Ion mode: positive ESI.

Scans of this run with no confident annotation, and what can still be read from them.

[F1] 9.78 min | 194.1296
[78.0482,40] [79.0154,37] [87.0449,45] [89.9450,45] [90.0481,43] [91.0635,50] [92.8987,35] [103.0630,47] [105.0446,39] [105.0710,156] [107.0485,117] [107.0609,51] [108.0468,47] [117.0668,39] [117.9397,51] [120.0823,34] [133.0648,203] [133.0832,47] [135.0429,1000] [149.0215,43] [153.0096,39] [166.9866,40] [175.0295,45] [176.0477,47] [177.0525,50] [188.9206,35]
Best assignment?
Composition C10H16N3O+; not identified further. A better scan would help confirm this.

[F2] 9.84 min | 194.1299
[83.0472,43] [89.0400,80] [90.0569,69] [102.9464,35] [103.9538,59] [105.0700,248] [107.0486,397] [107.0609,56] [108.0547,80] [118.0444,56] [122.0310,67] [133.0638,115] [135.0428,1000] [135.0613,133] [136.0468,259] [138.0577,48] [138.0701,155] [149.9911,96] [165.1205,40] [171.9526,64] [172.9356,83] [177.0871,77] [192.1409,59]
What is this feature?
Tentative composition C10H16N3O+.

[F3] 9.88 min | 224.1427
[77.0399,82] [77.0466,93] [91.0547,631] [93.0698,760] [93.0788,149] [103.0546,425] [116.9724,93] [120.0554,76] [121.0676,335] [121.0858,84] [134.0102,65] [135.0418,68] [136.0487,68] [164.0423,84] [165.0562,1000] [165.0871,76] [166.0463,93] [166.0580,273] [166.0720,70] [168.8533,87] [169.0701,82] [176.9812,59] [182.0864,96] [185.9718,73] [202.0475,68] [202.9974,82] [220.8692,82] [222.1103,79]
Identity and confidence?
Tentative formulas, best first: C16H18N+ 0.42. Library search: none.

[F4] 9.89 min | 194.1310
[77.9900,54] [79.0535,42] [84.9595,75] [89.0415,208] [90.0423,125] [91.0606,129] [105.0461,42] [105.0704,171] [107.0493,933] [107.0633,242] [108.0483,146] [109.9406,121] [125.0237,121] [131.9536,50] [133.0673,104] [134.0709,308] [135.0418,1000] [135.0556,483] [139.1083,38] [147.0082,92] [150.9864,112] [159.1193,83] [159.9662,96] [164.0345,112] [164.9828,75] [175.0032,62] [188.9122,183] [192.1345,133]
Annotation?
Tentative composition C10H16N3O+. This spectrum alone may not be enough to confirm it.

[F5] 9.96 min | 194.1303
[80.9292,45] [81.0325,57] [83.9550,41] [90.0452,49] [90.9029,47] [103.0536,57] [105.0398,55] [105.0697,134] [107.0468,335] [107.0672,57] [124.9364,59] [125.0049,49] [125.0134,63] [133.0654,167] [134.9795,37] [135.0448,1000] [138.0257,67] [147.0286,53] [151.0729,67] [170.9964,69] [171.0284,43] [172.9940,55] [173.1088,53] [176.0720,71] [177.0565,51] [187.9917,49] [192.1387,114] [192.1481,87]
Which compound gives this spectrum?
Tentative composition C10H16N3O+. This spectrum alone may not be enough to confirm it.

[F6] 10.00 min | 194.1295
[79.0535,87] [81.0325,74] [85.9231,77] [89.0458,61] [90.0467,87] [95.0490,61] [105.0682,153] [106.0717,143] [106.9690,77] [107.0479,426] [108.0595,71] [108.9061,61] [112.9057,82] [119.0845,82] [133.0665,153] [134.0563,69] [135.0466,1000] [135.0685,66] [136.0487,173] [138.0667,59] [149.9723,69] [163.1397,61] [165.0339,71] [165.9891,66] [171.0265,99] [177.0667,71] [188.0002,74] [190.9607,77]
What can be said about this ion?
Tentative composition C10H16N3O+. This spectrum alone may not be enough to confirm it. Some main peaks are unassigned, so the spectrum may be mixed.

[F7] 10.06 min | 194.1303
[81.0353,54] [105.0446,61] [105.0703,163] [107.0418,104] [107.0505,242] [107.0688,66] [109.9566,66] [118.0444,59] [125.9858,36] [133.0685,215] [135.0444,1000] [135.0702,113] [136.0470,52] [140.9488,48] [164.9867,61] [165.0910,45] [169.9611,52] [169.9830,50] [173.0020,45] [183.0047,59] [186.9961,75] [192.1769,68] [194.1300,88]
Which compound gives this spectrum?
Tentative composition C10H16N3O+. This spectrum alone may not be enough to confirm it. Some main peaks are unassigned, so the spectrum may be mixed.

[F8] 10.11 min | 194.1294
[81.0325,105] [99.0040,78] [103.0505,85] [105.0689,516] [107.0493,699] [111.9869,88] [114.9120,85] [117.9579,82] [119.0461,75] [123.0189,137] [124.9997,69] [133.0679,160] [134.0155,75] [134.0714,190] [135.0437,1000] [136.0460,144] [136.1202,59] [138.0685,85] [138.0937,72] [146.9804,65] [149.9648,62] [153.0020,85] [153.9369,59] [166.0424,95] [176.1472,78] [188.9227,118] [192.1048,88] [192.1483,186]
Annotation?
Tentative composition C10H16N3O+. This spectrum alone may not be enough to confirm it.

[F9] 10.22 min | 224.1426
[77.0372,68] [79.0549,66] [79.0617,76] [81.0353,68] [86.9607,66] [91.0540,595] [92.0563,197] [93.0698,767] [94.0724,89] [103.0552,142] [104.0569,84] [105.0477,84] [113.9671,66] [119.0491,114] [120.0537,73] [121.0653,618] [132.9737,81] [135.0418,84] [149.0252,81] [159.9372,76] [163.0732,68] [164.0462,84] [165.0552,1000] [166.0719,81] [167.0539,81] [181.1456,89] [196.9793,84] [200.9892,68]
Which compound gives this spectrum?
By mass alone: 81.0353 C5H5O+, 79.0549 C6H7+. Tentative formulas, best first: C11H18N3O2+ 0.12. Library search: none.

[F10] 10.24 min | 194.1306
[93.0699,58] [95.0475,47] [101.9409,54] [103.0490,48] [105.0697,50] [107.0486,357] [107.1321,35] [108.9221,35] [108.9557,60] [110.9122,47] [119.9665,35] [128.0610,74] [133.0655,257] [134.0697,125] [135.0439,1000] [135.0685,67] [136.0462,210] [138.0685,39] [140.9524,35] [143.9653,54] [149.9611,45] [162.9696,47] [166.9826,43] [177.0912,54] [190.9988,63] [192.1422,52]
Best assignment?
Composition C10H16N3O+; not identified further. A better scan would help confirm this.

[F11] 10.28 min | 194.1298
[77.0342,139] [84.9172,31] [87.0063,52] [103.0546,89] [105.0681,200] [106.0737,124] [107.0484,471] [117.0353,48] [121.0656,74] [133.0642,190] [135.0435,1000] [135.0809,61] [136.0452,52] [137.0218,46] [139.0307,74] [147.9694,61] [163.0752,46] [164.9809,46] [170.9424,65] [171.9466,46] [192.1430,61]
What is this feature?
Composition C10H16N3O+; not identified further. A better scan would help confirm this.

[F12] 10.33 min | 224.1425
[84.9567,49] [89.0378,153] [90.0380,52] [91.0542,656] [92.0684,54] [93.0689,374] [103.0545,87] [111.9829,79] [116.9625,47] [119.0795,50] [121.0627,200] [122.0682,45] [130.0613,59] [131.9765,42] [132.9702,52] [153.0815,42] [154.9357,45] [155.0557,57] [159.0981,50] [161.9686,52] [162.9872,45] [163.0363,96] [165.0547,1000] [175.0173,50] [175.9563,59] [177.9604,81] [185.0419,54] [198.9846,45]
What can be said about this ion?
Tentative formulas, best first: C11H18N3O2+ 0.12. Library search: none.

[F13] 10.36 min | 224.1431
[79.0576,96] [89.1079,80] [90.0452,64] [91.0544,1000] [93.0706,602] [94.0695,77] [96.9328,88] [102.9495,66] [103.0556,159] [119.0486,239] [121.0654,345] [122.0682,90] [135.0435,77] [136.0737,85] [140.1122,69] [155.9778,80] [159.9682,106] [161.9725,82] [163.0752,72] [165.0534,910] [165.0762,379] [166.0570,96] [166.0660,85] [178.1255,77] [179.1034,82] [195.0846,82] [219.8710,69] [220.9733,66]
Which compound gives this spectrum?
By mass alone: 93.0706 C7H9+, 89.1079 C4H13N2+. No formula scored well. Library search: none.

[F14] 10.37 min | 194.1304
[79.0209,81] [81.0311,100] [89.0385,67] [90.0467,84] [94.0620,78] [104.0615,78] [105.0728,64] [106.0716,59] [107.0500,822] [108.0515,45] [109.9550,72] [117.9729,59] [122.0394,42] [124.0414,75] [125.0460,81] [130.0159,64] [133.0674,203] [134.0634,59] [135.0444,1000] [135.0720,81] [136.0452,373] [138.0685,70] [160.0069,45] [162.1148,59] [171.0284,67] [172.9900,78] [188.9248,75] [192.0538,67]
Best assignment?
Composition C10H16N3O+; not identified further. A better scan would help confirm this. Some main peaks are unassigned, so the spectrum may be mixed.

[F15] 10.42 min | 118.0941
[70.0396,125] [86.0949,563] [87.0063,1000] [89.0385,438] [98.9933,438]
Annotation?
No formula scored well. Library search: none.

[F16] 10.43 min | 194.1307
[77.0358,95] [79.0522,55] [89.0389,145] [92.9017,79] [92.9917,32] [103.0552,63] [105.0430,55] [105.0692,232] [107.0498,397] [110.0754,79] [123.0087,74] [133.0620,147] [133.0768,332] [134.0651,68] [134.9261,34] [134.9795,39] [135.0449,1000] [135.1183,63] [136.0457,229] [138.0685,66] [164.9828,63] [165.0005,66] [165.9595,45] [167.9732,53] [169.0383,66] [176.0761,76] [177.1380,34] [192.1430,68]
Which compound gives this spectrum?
Composition C10H16N3O+; not identified further. A better scan would help confirm this.
Peaks: 133.0768 C8H9N2+ (C2H7NO lost); 107.0498 C7H7O+ (C3H9N3 lost); 105.0692 C8H9+ (C2H7N3O lost); 105.0430 C6H5N2+ (C4H11NO lost); 103.0552 C8H7+ (C2H9N3O lost); 89.0389 C7H5+ (C3H11N3O lost)
Ranked candidates for C10H15N3O [M+H]+: Guanoxyfen, N=C(N)NCCCOc1ccccc1: 0.39; N-[2-(1H-imidazol-5-yl)ethyl]-3-methylbut-2-enamide, CC(C)=CC(=O)NCCc1cnc[nH]1: 0.09; N-(4-aminobutyl)pyridine-2-carboxamide, NCCCCNC(=O)c1ccccn1: 0.03; something else: 0.49

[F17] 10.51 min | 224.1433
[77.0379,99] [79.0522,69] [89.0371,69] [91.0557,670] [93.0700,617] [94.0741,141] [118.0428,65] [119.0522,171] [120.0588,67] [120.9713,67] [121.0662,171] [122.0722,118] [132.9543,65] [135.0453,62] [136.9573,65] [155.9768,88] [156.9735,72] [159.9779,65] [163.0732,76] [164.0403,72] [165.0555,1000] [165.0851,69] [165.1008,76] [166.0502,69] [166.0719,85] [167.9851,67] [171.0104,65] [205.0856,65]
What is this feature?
Tentative formulas, best first: C8H22N3O2S+ 0.10. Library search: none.

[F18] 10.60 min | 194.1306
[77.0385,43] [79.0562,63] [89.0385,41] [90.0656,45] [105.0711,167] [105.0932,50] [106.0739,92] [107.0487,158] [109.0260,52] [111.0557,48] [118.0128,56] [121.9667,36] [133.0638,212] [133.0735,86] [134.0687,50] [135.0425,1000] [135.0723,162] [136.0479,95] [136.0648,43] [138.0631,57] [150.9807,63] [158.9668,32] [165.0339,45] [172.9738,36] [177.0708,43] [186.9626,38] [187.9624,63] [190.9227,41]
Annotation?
Composition C10H16N3O+; not identified further. A better scan would help confirm this.

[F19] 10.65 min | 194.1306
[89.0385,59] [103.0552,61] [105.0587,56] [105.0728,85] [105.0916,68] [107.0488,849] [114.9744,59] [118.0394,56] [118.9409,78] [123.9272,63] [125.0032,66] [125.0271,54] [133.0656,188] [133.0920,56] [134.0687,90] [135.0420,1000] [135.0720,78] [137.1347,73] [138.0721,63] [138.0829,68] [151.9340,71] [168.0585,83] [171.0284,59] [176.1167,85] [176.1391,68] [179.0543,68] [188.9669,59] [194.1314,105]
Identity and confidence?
Composition C10H16N3O+; not identified further. A better scan would help confirm this.
Peaks: 176.1167 C10H14N3+ (H2O lost); 133.0656 C9H9O+ (CH7N3 lost); 107.0488 C7H7O+ (C3H9N3 lost); 103.0552 C8H7+ (C2H9N3O lost); 89.0385 C7H5+ (C3H11N3O lost)
Ranked candidates for C10H15N3O [M+H]+: Guanoxyfen, N=C(N)NCCCOc1ccccc1: 0.35; N-[2-(1H-imidazol-5-yl)ethyl]-3-methylbut-2-enamide, CC(C)=CC(=O)NCCc1cnc[nH]1: 0.08; something else: 0.57
